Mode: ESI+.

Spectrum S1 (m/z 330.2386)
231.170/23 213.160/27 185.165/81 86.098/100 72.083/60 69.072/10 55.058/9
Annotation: The ion is C16H32N3O4+. This scan alone may not settle the call. Much of the strong signal is not assigned to this ion. Retention 7.0 min.

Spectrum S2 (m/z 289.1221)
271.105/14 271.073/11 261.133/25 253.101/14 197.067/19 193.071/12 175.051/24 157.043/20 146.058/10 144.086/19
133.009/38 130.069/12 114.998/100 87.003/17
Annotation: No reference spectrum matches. No confident formula. Neutral losses: 2 H2O to 253.101. Retention 6.9 min.

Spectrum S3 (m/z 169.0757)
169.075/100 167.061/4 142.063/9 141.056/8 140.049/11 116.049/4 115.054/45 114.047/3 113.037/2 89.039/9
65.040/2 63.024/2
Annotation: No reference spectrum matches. Candidate ion formulas, none certain: C11H9N2+ (score 0.96, explains 59%). The first would be C11H8N2 as [M+H]+. If C11H9N2+: fragment formulas: 140.049 C10H6N+, 116.049 C8H6N+, 115.054 C9H7+, 89.039 C7H5+, 63.024 C5H3+. Retention 6.9 min.

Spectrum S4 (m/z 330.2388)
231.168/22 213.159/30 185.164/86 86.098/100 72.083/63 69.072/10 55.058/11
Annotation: The ion is C16H32N3O4+. This scan alone may not settle the call. Retention 7.0 min.

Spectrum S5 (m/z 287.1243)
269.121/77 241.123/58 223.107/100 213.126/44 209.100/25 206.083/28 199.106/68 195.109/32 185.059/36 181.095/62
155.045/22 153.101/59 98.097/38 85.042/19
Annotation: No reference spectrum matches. No confident formula. Neutral losses: C2H2O3 to 213.126. By mass alone: 98.097 C6H12N+. Retention 7.0 min.

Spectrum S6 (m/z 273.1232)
273.122/5(C15H17N2O3+ (precursor)) 255.115/25(C15H15N2O2+ (H2O lost)) 207.087/5 206.086/5 195.091/100(C13H11N2+ (C2H6O3 lost)) 193.076/7(C13H9N2+ (C2H8O3 lost)) 167.065/12 140.049/5(C10H6N+) 115.055/6(C9H7+)
Annotation: Tentatively 4-(9H-Pyrido[3,4-b]indol-1-yl)-1,2,4-butanetriol, OCC(O)CC(O)c1nccc2c1[nH]c1ccccc12 or a related isomer (C15H16N2O3, [M+H]+). Likely class: Harmala alkaloids. Retention 7.0 min.
Ranked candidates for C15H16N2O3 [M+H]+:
  0.24 4-(9H-Pyrido[3,4-b]indol-1-yl)-1,2,4-butanetriol, OCC(O)CC(O)c1nccc2c1[nH]c1ccccc12
  0.04 OCC(O)C(O)Cc1nccc2c1[nH]c1ccccc12 (in silico)
  0.72 not listed

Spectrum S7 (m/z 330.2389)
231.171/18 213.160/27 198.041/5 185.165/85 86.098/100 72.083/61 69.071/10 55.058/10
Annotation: The ion is C16H32N3O4+. This scan alone may not settle the call. Much of the strong signal is not assigned to this ion. Retention 6.9 min.

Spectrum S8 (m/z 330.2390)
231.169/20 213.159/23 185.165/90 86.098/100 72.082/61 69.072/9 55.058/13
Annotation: The ion is C16H32N3O4+. This scan alone may not settle the call. Retention 7.0 min.

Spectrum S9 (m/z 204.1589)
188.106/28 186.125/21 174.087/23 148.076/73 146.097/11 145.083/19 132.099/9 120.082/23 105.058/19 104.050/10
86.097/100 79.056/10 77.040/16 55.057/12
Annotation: C10H22NO3+; most likely C10H21NO3 as [M+H]+. No structure assigned. Retention 7.1 min.

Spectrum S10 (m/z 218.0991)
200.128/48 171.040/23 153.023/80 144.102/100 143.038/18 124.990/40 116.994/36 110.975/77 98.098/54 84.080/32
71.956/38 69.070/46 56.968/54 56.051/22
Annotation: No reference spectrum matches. No confident formula. Retention 6.9 min.

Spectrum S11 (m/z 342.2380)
229.160/12(C16H21O+) 227.173/16 199.181/77(C11H23N2O+) 116.071/33(C5H10NO2+) 86.097/100(C5H12N+) 70.067/23 69.072/12
Annotation: Tentatively Ile-Ile-Pro, CCC(C)C(N)C(=O)NC(C(=O)N1CCCC1C(=O)O)C(C)CC or a related isomer (C17H31N3O4, [M+H]+). Likely class: Carboxylic acids and derivatives. Retention 7.0 min.
Ranked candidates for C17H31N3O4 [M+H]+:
  0.13 Ile-Ile-Pro, CCC(C)C(N)C(=O)NC(C(=O)N1CCCC1C(=O)O)C(C)CC
  0.08 Ile-Leu-Pro, CCC(C)C(N)C(=O)NC(CC(C)C)C(=O)N1CCCC1C(=O)O
  0.05 Leu-Ile-Pro, CCC(C)C(NC(=O)C(N)CC(C)C)C(=O)N1CCCC1C(=O)O
  0.05 Leu-Leu-Pro, CC(C)CC(N)C(=O)NC(CC(C)C)C(=O)N1CCCC1C(=O)O
  0.69 not listed

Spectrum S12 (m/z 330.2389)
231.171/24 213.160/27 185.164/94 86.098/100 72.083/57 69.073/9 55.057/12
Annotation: The ion is C16H32N3O4+. This scan alone may not settle the call. Retention 7.0 min.

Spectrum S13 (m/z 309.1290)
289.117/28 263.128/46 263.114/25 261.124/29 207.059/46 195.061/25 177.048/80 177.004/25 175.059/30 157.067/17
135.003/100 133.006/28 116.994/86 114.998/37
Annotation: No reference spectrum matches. No confident formula. Retention 6.9 min.

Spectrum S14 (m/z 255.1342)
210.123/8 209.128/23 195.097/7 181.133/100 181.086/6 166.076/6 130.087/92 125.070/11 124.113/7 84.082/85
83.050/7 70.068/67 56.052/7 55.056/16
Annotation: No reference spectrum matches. No confident formula. By mass alone: 130.087 C6H12NO2+, 124.113 C8H14N+, 83.050 C5H7O+. Retention 6.9 min.

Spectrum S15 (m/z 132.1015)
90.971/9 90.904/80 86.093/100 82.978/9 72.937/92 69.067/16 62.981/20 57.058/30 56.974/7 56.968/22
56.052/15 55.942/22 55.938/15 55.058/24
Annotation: The ion is C6H14NO2+. May be an in-source fragment. Much of the strong signal is not assigned to this ion. Retention 7.0 min.

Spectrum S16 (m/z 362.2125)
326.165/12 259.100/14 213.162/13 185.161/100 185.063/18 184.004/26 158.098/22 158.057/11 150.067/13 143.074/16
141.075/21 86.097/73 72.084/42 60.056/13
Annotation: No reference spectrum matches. No confident formula. By mass alone: 86.097 C5H12N+. Retention 6.9 min.

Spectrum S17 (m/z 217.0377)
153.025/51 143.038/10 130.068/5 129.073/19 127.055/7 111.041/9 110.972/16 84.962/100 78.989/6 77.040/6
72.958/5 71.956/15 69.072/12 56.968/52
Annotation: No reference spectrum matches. No confident formula. Neutral losses: C2H2O3 to 143.038. Retention 6.9 min.

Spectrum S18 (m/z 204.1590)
188.111/19 174.090/17 160.114/11 148.077/45 145.090/14 132.097/7 120.078/34 118.065/12 103.059/8 91.055/13(C7H7+)
86.097/100(C5H12N+) 77.040/9(C6H5+) 73.066/7(C4H9O+) 55.056/10
Annotation: C10H22NO3+; most likely C10H21NO3 as [M+H]+. No structure assigned. Likely class: Carboxylic acids and derivatives. Retention 7.0 min.
Ranked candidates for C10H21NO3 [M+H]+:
  0.15 CC(C)CC(NC(C)(C)CO)C(=O)O (in silico)
  0.04 4-hydroxybutyl 2-amino-4-methylpentanoate, CC(C)CC(N)C(=O)OCCCCO
  0.81 not listed

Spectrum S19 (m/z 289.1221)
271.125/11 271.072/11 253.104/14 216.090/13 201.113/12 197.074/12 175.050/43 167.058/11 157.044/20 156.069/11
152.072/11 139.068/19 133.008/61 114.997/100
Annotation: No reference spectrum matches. No confident formula. By mass alone: 152.072 C8H10NO2+. Retention 6.9 min.

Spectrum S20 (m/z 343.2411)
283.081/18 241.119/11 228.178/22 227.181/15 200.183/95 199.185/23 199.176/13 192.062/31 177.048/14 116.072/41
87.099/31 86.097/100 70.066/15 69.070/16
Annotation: The ion is C17H32N3O4+. What was isolated is the M+1 isotope of that ion. Retention 7.0 min.

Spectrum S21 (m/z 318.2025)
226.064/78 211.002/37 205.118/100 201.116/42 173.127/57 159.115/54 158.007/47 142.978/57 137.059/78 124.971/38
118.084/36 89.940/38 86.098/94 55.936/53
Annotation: The ion is C14H28N3O5+. This scan alone may not settle the call. Much of the strong signal is not assigned to this ion. Retention 6.8 min.

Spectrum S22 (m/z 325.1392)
325.136/18(C15H21N2O6+ (precursor)) 307.134/38 193.015/6(C9H5O5+) 191.082/100(C10H11N2O2+ (*n1c(=O)c(=O)[nH]c2cc(C)c(C)cc21)) 175.088/11(C10H11N2O+) 173.069/32 147.091/23(C9H11N2+) 145.076/21(C9H9N2+) 132.066/7(C5H10NO3+) 118.067/14
116.051/6 91.057/5 81.034/9(C5H5O+) 69.036/8
Annotation: Likely Quinoxalinedione + 2Methyl +, Cc1cc2[nH]c(=O)c(=O)n(CC(O)C(O)C(O)CO)c2cc1C (C15H20N2O6, [M+H]+). Likely class: Diazanaphthalenes. Retention 6.9 min.
Ranked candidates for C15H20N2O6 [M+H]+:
  0.75 Quinoxalinedione + 2Methyl +, Cc1cc2[nH]c(=O)c(=O)n(CC(O)C(O)C(O)CO)c2cc1C
  0.05 Cc1cc2[nH]c(=O)c(=O)[nH]c2c(CC(O)C(O)C(O)CO)c1C
  0.20 not listed

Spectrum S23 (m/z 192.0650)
146.058/43 132.043/8 128.048/100 118.065/5(C8H8N+ (C2H2O3 lost)) 101.037/10 91.054/9(C7H7+) 77.040/11(C6H5+)
Annotation: Tentative composition C10H10NO3+. The call may need more than this one scan. Retention 7.0 min.

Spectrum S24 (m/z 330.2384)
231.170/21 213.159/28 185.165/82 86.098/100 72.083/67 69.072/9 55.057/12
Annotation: The ion is C16H32N3O4+. This scan alone may not settle the call. Much of the strong signal is not assigned to this ion. Retention 7.0 min.

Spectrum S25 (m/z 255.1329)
255.132/24 237.115/15 227.136/11 210.124/13 209.128/16(C11H17N2O2+ (CH2O2 lost)) 209.114/10 181.135/90(C10H17N2O+ (C2H2O3 lost)) 181.083/15 130.086/100(C6H12NO2+) 125.073/11
84.082/74(C5H10N+) 70.068/53 56.054/12 55.058/20
Annotation: Tentative composition C12H19N2O4+. The call may need more than this one scan. Retention 6.8 min.
Ranked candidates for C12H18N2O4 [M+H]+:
  0.25 Pyridosine, Cc1cc(=O)c(O)cn1CCCCC(N)C(=O)O
  0.09 Cc1c(O)c(=O)ccn1CCCCC(N)C(=O)O
  0.66 not listed

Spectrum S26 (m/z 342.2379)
229.152/6 227.174/18 199.179/60 116.071/33(C5H10NO2+) 86.098/100(C5H12N+) 70.067/21 69.072/9
Annotation: C17H32N3O4+; most likely C17H31N3O4 as [M+H]+. No structure assigned. This scan alone may not settle the call. Retention 7.0 min.

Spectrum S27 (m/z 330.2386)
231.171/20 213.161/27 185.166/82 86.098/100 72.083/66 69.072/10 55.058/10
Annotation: The ion is C16H32N3O4+. This scan alone may not settle the call. Much of the strong signal is not assigned to this ion. Retention 7.0 min.

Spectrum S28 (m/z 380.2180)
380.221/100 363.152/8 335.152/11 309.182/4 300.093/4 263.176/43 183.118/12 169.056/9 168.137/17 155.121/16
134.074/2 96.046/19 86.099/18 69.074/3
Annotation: Tentative composition C19H30N3O5+. This scan alone may not settle the call. Retention 7.0 min.

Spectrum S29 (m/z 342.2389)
229.148/10 227.181/30 199.181/79(C11H23N2O+) 168.008/5 116.071/48(C5H10NO2+) 86.098/100 70.066/30(C4H8N+) 69.072/11
Annotation: The ion is C17H32N3O4+. Likely class: Carboxylic acids and derivatives. Retention 6.9 min.

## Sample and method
Source given for the study: vinegar
Acquired on: Agilent 5977B,  TripleTOF5600
Material: commercial vinegar
Study: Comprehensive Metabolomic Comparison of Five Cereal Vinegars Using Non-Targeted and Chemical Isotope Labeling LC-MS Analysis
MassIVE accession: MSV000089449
